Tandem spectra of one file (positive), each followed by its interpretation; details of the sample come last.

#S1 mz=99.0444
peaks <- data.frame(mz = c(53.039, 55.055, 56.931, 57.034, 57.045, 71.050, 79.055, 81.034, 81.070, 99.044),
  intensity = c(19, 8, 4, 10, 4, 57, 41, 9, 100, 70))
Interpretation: Ion C5H7O2+, likely [M+H]+ of C5H6O2; structure open. tR 0.1 min.

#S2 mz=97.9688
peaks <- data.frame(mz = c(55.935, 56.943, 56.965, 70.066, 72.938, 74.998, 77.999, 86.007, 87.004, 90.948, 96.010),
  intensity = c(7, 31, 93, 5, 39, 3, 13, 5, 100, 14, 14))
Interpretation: Likely inorganic or metal-containing ion. tR 0.2 min.

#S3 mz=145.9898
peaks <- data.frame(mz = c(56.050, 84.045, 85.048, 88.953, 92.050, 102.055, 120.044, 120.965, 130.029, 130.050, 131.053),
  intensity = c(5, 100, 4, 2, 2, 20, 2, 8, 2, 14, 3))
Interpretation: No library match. Formula: undetermined. tR 0.3 min.

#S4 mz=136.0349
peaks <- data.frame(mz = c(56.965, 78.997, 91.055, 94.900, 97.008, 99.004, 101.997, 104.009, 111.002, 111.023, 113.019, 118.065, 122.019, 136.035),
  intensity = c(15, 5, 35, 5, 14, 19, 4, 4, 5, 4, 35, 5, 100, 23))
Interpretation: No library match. Formula: undetermined. By mass alone: 91.055 C7H7+. Commonly read as 91.055 (benzyl or tropylium), though other structures fit. tR 0.3 min.

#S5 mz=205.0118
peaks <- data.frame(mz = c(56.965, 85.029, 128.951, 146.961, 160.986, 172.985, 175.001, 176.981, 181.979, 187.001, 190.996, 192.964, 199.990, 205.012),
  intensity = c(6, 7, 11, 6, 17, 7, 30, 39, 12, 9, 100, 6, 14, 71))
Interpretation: Likely inorganic or metal-containing ion. tR 0.3 min.

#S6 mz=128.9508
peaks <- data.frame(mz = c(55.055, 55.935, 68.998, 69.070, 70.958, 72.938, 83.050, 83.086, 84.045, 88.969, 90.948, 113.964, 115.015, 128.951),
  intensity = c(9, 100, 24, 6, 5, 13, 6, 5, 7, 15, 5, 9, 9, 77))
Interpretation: Likely inorganic or metal-containing ion. tR 0.3 min.

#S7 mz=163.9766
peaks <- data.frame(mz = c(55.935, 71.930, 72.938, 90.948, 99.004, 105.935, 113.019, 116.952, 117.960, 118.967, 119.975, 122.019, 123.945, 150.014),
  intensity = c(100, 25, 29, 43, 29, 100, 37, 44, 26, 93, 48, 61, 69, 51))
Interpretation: Likely inorganic or metal-containing ion. tR 0.3 min.

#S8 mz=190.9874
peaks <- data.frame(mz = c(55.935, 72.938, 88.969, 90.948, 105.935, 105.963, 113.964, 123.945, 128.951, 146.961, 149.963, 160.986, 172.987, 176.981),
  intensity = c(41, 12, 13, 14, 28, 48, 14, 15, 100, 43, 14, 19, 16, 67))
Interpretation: Likely inorganic or metal-containing ion. tR 0.3 min.

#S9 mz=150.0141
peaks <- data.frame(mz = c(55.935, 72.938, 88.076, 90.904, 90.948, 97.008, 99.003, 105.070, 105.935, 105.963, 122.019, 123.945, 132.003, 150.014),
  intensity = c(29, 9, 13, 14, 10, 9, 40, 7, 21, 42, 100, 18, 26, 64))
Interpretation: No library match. Formula: undetermined. Losses from the precursor: H2O to 132.003, CO to 122.019. tR 0.3 min.

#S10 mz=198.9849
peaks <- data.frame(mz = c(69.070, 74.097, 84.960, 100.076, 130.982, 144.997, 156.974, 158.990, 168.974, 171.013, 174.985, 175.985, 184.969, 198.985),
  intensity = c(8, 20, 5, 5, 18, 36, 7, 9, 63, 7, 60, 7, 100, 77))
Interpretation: Likely inorganic or metal-containing ion. tR 0.3 min.

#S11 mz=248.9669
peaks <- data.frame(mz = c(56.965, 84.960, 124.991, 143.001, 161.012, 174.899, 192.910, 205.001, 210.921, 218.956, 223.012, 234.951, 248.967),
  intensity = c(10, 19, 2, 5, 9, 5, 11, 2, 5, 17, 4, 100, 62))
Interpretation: Likely inorganic or metal-containing ion. tR 0.3 min.

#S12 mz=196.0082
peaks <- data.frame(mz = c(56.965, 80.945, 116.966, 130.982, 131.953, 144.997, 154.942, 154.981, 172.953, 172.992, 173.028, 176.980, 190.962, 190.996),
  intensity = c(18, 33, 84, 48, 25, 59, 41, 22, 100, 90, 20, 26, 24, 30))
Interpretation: Likely inorganic or metal-containing ion. tR 0.3 min.

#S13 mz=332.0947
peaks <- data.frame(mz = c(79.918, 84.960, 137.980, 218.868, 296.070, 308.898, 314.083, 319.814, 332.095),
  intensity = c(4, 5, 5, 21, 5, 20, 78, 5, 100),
  label = c(NA, NA, "C3HNNaO4+", NA, NA, NA, "C11H17NNaO8+ (loss of H2O)", NA, "precursor"))
Interpretation: Likely N-acetylneuraminate, CC(=O)NC1C(O)CC(O)(C(=O)O)OC1C(O)C(O)CO or a close isomer (C11H19NO9, [M+Na]+). tR 0.3 min.
Candidates for C11H19NO9 [M+Na]+, with the chance of each: N-acetylneuraminate, CC(=O)NC1C(O)CC(O)(C(=O)O)OC1C(O)C(O)CO, p=0.45 | Aceneuramic acid, CC(=O)NC(C(O)CC(=O)C(=O)O)C(O)C(O)C(O)CO, p=0.08 | O=CCNC(C(O)CC(=O)C(=O)O)C(O)C(O)C(O)CO, p=0.08 | CC(=O)NC1C(O)CC(O)(C(=O)O)OC(C(O)CO)C1O, p=0.06 | not listed, p=0.33

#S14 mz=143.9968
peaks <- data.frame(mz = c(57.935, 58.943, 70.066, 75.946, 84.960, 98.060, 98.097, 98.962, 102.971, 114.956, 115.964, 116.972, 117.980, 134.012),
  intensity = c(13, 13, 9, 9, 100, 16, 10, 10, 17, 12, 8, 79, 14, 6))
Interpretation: Likely inorganic or metal-containing ion. A better scan would help confirm this. tR 0.4 min.

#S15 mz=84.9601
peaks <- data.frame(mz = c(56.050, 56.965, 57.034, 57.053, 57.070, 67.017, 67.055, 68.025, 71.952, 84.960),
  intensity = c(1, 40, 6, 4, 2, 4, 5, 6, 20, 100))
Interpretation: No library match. Formula: undetermined. Losses from the precursor: CO to 56.965. tR 0.4 min.

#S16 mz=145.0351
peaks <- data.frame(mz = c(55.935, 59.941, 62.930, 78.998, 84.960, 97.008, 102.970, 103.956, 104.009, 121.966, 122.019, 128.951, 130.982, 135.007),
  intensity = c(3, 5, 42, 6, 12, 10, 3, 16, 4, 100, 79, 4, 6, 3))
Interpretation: Likely inorganic or metal-containing ion. A better scan would help confirm this. tR 0.4 min.

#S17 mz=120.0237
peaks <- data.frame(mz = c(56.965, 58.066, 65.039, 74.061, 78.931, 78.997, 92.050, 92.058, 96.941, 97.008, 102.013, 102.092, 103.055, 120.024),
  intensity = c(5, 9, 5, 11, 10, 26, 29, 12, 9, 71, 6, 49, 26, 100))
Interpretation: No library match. Formula: undetermined. tR 0.4 min.

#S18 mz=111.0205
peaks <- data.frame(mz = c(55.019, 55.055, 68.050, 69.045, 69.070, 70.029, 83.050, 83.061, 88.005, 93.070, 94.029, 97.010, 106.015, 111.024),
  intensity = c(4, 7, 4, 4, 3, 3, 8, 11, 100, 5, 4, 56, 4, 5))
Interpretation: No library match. Formula: undetermined. tR 0.4 min.

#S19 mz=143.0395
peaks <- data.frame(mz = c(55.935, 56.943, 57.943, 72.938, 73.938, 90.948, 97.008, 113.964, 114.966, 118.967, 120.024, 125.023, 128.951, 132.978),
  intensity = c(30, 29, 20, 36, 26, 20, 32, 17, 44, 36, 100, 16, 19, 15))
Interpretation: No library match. Formula: undetermined. tR 0.4 min.

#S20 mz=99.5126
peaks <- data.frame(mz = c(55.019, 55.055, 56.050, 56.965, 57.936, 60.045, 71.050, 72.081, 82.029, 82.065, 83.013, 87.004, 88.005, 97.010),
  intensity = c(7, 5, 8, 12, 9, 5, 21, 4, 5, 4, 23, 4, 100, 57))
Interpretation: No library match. Formula: undetermined. tR 0.4 min.

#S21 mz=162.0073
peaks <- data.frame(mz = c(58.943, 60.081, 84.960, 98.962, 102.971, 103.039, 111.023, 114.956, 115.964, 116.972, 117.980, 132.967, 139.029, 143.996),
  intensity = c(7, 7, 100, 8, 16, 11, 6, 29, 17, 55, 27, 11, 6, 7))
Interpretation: Likely inorganic or metal-containing ion. tR 0.4 min.

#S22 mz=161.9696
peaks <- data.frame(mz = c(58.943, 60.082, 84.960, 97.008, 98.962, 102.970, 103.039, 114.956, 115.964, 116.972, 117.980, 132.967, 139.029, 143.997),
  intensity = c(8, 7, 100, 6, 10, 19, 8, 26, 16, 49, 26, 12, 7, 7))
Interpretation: Likely inorganic or metal-containing ion. tR 0.4 min.

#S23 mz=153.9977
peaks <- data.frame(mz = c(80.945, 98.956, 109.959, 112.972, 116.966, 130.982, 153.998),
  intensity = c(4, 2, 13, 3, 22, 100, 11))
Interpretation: Likely inorganic or metal-containing ion. tR 0.5 min.

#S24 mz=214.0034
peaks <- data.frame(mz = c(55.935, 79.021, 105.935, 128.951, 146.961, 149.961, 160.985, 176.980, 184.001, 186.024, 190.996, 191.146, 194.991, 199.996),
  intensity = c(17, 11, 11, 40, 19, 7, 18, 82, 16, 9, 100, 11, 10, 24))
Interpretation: Likely inorganic or metal-containing ion. tR 0.5 min.

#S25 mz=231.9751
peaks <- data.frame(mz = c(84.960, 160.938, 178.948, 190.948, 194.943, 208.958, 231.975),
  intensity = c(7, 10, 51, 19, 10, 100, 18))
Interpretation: Likely inorganic or metal-containing ion. tR 0.5 min.

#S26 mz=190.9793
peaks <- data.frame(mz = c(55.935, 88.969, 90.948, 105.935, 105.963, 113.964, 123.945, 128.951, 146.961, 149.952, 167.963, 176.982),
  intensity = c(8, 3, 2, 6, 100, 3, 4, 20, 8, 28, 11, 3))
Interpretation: Likely inorganic or metal-containing ion. tR 0.5 min.

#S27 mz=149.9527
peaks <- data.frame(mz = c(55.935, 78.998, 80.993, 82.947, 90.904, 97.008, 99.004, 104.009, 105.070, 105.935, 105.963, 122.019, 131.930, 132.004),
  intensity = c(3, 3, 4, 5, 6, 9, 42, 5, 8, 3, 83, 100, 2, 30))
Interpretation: Likely inorganic or metal-containing ion. A better scan would help confirm this. tR 0.5 min.

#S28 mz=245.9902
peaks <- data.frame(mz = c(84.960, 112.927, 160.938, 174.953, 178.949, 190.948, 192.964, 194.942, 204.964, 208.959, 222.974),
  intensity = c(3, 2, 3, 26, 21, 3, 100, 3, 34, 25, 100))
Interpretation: Likely inorganic or metal-containing ion. tR 0.5 min.

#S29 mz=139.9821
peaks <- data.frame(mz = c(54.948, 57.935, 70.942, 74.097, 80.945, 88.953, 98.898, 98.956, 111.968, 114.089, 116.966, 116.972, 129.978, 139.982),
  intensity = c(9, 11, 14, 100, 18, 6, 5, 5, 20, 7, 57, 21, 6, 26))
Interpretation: Likely inorganic or metal-containing ion. tR 0.5 min.

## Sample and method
Acquired on: q-exactive plus
This injection: run type: blank
Title: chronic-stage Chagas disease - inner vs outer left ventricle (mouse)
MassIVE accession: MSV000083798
